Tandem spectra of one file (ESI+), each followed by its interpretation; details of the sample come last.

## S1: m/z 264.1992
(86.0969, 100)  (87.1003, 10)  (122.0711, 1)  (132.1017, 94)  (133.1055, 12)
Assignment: Ion formula C12H27N2O4+; adduct and structure open. The selected precursor is its M+1 isotope peak. Elutes at 2.6 min. Energy setting: 30.

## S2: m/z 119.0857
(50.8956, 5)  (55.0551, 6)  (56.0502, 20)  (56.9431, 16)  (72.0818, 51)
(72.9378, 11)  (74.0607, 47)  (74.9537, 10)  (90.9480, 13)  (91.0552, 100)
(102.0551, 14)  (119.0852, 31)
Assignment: Ion formula C9H11+; adduct and structure open. Possibly formed in the source. Much of the strong signal is not assigned to this ion. Elutes at 2.6 min. Energy setting: 30.

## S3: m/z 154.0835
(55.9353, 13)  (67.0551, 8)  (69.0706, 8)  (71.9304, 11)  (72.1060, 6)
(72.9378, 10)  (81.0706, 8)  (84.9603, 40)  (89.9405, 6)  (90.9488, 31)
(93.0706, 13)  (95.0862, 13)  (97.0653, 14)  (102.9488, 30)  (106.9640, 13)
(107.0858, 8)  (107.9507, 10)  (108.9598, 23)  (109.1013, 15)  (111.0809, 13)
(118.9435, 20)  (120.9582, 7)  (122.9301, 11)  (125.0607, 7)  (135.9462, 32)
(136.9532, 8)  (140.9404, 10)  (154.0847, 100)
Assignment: Ion formula C6H13NNaO2+; adduct and structure open. Another ion of the same compound would help confirm this. Much of the strong signal is not assigned to this ion. Elutes at 2.6 min. Energy setting: 30.

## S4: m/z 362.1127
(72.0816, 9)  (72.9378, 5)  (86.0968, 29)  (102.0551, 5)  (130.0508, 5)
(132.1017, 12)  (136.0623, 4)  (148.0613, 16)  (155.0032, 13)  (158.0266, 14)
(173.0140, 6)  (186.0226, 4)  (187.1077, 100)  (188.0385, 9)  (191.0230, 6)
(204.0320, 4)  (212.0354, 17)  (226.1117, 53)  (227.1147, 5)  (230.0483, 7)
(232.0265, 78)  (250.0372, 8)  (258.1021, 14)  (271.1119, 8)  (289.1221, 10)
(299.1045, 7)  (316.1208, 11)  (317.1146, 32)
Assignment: Small ions: 148.0613 C5H10NO4+, 86.0968 C5H12N+. Often a marker: 86.0968 (leucine or isoleucine immonium); isomers are possible. Elutes at 2.6 min. Energy setting: 30.

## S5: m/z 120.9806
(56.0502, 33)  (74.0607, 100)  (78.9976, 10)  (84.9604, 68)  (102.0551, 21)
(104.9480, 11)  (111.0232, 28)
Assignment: Mass differences fit 2 H2O to 84.9604. Elutes at 2.7 min. Energy setting: 30.

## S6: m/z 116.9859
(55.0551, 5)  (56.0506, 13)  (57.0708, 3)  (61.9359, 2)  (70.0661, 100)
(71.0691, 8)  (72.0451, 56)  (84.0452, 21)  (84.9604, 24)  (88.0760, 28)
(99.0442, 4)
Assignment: Mass differences fit CH4O to 84.9604. Elutes at 2.5 min. Energy setting: 30.

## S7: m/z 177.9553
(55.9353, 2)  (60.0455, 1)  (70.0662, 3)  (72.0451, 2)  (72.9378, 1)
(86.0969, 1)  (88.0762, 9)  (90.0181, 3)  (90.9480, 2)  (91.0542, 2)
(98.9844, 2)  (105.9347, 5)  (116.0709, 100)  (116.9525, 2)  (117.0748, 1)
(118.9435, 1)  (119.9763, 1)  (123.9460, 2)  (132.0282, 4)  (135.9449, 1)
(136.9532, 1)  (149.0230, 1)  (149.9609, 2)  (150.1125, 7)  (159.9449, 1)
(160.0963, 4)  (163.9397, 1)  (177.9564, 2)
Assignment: Probably not a sample metabolite as such: iron adduct ion, FeC4H5NO2Na+. A better scan would help confirm this. The spectrum may be mixed. Elutes at 2.7 min. Energy setting: 30.

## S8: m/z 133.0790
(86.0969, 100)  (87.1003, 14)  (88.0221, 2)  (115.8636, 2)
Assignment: Tentative composition C5H13N2S+. Elutes at 2.6 min. Energy setting: 30.
Assigned peaks: 86.0969: C5H12N+ (HNS lost)

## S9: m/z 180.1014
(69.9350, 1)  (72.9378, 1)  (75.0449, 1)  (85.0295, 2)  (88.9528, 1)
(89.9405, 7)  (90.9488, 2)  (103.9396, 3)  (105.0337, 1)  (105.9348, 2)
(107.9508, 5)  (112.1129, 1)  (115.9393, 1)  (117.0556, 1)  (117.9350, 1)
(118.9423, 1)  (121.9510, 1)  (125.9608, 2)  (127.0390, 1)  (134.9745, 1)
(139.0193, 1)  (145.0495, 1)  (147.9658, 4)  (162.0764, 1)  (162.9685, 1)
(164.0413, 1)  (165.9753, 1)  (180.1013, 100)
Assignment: Small ions: 112.1129 C7H14N+. Elutes at 2.5 min. Energy setting: 30.

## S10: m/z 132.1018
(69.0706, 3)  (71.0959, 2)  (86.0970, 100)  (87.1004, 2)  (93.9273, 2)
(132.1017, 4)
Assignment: [M+H]+ of C6H13NO2; a weak lead is Leucine, CC(C)CC(N)C(=O)O or something close to it. Elutes at 2.6 min. Energy setting: 30.
Assigned peaks: 86.0970: C5H12N+ (CH2O2 lost); 132.1017: precursor
Chance of each structure for C6H13NO2 [M+H]+: Leucine, CC(C)CC(N)C(=O)O, p=0.56; Isoleucine, CCC(C)C(N)C(=O)O, p=0.08; other, p=0.36

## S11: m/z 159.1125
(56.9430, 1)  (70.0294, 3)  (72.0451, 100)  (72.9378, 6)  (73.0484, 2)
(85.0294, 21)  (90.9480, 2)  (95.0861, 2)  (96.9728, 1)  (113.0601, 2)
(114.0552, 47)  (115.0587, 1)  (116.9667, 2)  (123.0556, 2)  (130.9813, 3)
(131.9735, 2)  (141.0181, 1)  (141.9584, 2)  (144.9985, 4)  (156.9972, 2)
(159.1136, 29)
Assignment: [M+H]+ of C7H14N2O2; a weak lead is N,N-dimethylmorpholine-4-carboxamide, CN(C)C(=O)N1CCOCC1 or something close to it. Elutes at 2.5 min. Energy setting: 30.
Assigned peaks: 72.0451: C3H6NO+ (C4H9NO lost); 85.0294: C4H5O2+ (C3H10N2 lost); 114.0552: C5H8NO2+ (C2H7N lost); 159.1136: precursor
Chance of each structure for C7H14N2O2 [M+H]+: N,N-dimethylmorpholine-4-carboxamide, CN(C)C(=O)N1CCOCC1, p=0.40; other, p=0.60

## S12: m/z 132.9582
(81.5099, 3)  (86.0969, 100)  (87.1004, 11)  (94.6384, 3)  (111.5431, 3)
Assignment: Reads as inorganic or metal-containing ion. A better scan would help confirm this. The spectrum may be mixed. Elutes at 2.6 min. Energy setting: 30.

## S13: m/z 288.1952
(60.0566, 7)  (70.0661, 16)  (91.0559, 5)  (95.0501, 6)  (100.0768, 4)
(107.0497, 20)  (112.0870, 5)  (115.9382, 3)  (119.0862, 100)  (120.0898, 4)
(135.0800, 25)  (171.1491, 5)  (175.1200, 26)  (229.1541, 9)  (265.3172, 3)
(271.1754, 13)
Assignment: Ranked ion formulas (unconfirmed): C18H26NO2+ (score 0.51, explains 27%). If right, neutral C18H25NO2, [M+H]+. Assuming C18H26NO2+: peaks explained: 135.0800 C9H11O+, 119.0862 C9H11+, 107.0497 C7H7O+, 100.0768 C5H10NO+, 95.0501 C6H7O+, 70.0661 C4H8N+. Elutes at 2.6 min. Energy setting: 30.

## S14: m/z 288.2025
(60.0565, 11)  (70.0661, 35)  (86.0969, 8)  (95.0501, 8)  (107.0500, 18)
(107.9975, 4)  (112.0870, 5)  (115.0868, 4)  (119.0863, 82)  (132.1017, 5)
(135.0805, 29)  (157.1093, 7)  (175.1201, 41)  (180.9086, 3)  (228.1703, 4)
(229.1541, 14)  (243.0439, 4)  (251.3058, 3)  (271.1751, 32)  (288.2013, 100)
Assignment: Small ions: 157.1093 C6H13N4O+, 112.0870 C5H10N3+, 86.0969 C5H12N+. Elutes at 2.6 min. Energy setting: 30.

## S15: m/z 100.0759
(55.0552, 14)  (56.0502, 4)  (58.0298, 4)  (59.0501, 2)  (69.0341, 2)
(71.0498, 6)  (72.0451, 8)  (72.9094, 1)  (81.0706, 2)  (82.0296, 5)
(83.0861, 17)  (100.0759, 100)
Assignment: Tentative composition C5H10NO+. Elutes at 2.5 min. Energy setting: 30.
Assigned peaks: 55.0552: C4H7+ (CH3NO lost); 56.0502: C3H6N+ (C2H4O lost); 58.0298: C2H4NO+ (C3H6 lost); 59.0501: C3H7O+ (C2H3N lost); 69.0341: C4H5O+ (CH5N lost); 71.0498: C4H7O+ (CH3N lost); 72.0451: C3H6NO+ (C2H4 lost); 100.0759: precursor

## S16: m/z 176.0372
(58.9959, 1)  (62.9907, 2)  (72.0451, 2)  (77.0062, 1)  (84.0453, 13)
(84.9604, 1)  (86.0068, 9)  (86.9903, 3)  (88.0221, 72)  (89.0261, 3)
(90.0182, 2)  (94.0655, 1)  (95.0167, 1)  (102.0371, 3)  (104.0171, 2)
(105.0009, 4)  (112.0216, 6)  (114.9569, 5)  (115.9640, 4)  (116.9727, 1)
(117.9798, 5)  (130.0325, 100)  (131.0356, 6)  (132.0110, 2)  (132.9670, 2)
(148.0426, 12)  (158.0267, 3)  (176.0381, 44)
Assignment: Ion C6H10NO3S+, likely [M+H]+ of C6H9NO3S; structure open. Elutes at 2.6 min. Energy setting: 30.
Assigned peaks: 84.0453: C4H6NO+ (C2H4O2S lost); 86.0068: C3H4NS+ (C3H6O3 lost); 88.0221: C3H6NS+ (C3H4O3 lost); 105.0009: C3H5O2S+ (C3H5NO lost); 112.0216: C5H6NS+ (CH2O2 + H2O lost); 130.0325: C5H8NOS+ (CH2O2 lost); 148.0426: C5H10NO2S+ (CO lost); 176.0381: precursor
Chance of each structure for C6H9NO3S [M+H]+: 2-acetyl-1,3-thiazolidine-4-carboxylic acid, CC(=O)C1NC(C(=O)O)CS1, p=0.33; other, p=0.67

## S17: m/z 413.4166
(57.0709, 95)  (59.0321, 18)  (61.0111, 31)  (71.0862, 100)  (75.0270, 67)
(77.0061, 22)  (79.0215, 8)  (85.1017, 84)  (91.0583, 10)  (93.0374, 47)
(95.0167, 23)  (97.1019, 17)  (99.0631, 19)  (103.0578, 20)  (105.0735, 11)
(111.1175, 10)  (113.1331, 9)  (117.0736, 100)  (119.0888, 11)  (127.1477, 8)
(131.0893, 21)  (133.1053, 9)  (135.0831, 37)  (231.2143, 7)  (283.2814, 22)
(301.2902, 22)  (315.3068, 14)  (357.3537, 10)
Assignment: Small ions: 113.1331 C8H17+, 111.1175 C8H15+, 97.1019 C7H13+, 85.1017 C6H13+, 71.0862 C5H11+. Elutes at 2.5 min. Energy setting: 30.

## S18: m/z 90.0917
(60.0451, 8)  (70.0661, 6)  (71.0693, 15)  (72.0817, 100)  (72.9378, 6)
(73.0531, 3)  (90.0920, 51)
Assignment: Ion C4H12NO+, likely [M+H]+ of C4H11NO; structure open. Elutes at 2.5 min. Energy setting: 30.
Assigned peaks: 60.0451: C2H6NO+ (C2H6 lost); 72.0817: C4H10N+ (H2O lost); 90.0920: precursor
Chance of each structure for C4H11NO [M+H]+: Dimethylethanolamine, CN(C)CCO, p=0.29; 2-(ethylamino)ethanol, CCNCCO, p=0.04; other, p=0.67

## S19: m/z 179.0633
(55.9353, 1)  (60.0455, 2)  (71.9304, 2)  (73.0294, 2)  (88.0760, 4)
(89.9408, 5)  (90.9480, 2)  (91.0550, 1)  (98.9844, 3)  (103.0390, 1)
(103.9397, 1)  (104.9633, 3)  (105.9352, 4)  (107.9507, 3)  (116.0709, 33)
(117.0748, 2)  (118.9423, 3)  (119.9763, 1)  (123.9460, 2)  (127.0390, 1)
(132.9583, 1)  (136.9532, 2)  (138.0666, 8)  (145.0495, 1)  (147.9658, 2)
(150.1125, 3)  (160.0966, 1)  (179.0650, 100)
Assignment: Reads as inorganic or metal-containing ion. A better scan would help confirm this. Elutes at 2.6 min. Energy setting: 30.

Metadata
Source: Homo sapiens
Mass spectrometer: Agilent 6545 QTOF
Sample metadata: material: breast cancer cells; genotype: KDM2B knockdown (shKDM2B); extract: 80% methanol; strain: MDA-MB-231; chromatography: Reversed phase; Agilent InfityLab Poroshell 120 SB-C18 (100 x 2.1mm, 2.7um)
Study: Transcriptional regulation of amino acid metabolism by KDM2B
